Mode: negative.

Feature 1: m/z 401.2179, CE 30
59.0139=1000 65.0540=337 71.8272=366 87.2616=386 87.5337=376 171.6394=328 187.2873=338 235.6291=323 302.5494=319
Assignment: Composition C20H33O8-; not identified further. This scan alone may not settle the call. Some main peaks are unassigned, so the spectrum may be mixed. The spectrum may be mixed. Eluted at 26.7 min.

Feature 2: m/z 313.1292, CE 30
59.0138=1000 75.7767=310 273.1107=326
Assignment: Tentative composition C15H21O7-. This scan alone may not settle the call. Estimated probability 0.82. The spectrum may be mixed. Eluted at 26.7 min.
Peak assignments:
59.0138 C2H3O2-

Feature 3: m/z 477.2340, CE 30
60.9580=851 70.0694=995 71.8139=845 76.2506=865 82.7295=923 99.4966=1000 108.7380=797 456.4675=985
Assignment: Tentative composition C22H37O11-. This scan alone may not settle the call. Some main peaks are unassigned, so the spectrum may be mixed. The spectrum may be mixed. Eluted at 26.7 min.

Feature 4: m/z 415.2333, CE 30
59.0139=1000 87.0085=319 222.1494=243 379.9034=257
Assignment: Ion C21H35O8-, likely [M+HCOO]- of C20H34O6; structure open. Estimated probability 0.83. The spectrum may be mixed. Eluted at 26.7 min.
Structure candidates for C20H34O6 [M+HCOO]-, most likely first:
Platenolide II, CCC1CC(C)C(O)C=CC=CCC(C)OC(=O)CC(O)C(OC)C1O, p=29%
not listed, p=71%
Peak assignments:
87.0085 C3H3O3-
59.0139 C2H3O2-

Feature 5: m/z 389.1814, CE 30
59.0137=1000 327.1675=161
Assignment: Composition C18H29O9-; not identified further. This scan alone may not settle the call. Estimated probability 0.96. Eluted at 26.7 min.
Peak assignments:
59.0137 C2H3O2-

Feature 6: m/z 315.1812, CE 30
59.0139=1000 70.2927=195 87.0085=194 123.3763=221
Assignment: Composition C16H27O6-; not identified further. Estimated probability 0.99. The spectrum may be mixed. Eluted at 26.7 min.
Peak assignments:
87.0085 C3H3O3-
59.0139 C2H3O2-

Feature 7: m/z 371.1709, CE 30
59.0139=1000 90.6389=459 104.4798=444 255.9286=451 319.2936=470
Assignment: Tentative composition C18H27O8-. Some main peaks are unassigned, so the spectrum may be mixed. The spectrum may be mixed. Eluted at 26.7 min.

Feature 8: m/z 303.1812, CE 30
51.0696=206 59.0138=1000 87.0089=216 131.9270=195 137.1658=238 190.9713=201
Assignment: Tentative composition C15H27O6-. Estimated probability 0.69. The spectrum may be mixed. Eluted at 26.7 min.
Peak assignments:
87.0089 C3H3O3-
59.0138 C2H3O2-

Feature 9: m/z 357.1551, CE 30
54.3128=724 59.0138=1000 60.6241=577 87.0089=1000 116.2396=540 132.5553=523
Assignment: Composition C17H25O8-; not identified further. Some main peaks are unassigned, so the spectrum may be mixed. The spectrum may be mixed. Eluted at 26.7 min.

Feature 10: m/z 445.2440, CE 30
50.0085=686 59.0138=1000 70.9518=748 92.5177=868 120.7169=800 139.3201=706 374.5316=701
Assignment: Tentative composition C22H37O9-. This scan alone may not settle the call. Some main peaks are unassigned, so the spectrum may be mixed. The spectrum may be mixed. Eluted at 26.7 min.

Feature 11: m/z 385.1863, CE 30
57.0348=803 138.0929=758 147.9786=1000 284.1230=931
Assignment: Tentative composition C19H29O8-. Some main peaks are unassigned, so the spectrum may be mixed. The spectrum may be mixed. Eluted at 26.7 min.

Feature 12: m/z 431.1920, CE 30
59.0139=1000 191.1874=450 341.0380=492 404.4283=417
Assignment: Tentative composition C20H31O10-. This scan alone may not settle the call. Some main peaks are unassigned, so the spectrum may be mixed. The spectrum may be mixed. Eluted at 26.7 min.

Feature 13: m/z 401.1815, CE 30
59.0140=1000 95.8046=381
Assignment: Composition C19H29O9-; not identified further. This scan alone may not settle the call. Estimated probability 0.96. The spectrum may be mixed. Eluted at 26.7 min.
Peak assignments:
59.0140 C2H3O2-

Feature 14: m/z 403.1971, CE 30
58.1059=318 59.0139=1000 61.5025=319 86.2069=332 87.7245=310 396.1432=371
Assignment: Composition C19H31O9-; not identified further. This scan alone may not settle the call. Some main peaks are unassigned, so the spectrum may be mixed. Eluted at 26.7 min.

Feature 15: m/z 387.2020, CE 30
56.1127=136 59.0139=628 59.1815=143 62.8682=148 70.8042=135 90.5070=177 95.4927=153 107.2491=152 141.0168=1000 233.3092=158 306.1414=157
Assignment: Tentative composition C19H31O8-. This scan alone may not settle the call. Some main peaks are unassigned, so the spectrum may be mixed. The spectrum may be mixed. Eluted at 26.7 min.

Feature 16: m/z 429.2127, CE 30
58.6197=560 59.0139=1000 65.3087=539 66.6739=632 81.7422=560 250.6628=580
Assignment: Tentative composition C21H33O9-. This scan alone may not settle the call. Some main peaks are unassigned, so the spectrum may be mixed. The spectrum may be mixed. Eluted at 26.7 min.

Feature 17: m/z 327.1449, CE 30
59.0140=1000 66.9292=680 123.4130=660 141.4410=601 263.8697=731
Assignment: Tentative composition C16H23O7-. This scan alone may not settle the call. Some main peaks are unassigned, so the spectrum may be mixed. The spectrum may be mixed. Eluted at 26.7 min.

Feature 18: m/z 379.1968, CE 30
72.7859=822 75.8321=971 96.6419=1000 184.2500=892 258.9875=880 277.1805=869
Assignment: Tentative composition C17H31O9-. This scan alone may not settle the call. Some main peaks are unassigned, so the spectrum may be mixed. Eluted at 26.7 min.

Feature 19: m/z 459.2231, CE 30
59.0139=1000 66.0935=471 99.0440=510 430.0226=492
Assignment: Tentative composition C22H35O10-. The spectrum may be mixed. Eluted at 26.7 min.

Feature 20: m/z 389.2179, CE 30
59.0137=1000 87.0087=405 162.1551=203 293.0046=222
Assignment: Tentative composition C19H33O8-. This scan alone may not settle the call. Estimated probability 0.88. The spectrum may be mixed. Eluted at 26.7 min.
Peak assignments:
87.0087 C3H3O3-
59.0137 C2H3O2-

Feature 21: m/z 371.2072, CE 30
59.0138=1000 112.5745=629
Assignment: Composition C19H31O7-; not identified further. This scan alone may not settle the call. Estimated probability 0.93. The spectrum may be mixed. Eluted at 26.7 min.
Peak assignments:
59.0138 C2H3O2-

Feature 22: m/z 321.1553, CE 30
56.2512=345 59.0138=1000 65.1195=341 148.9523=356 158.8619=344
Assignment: Tentative composition C14H25O8-. Some main peaks are unassigned, so the spectrum may be mixed. Eluted at 26.7 min.

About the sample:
Acquired on: Thermo Orbitrap ID-X Tribrid
Method: negative mode lipidomics, C18
Run type: pooled QC
Sample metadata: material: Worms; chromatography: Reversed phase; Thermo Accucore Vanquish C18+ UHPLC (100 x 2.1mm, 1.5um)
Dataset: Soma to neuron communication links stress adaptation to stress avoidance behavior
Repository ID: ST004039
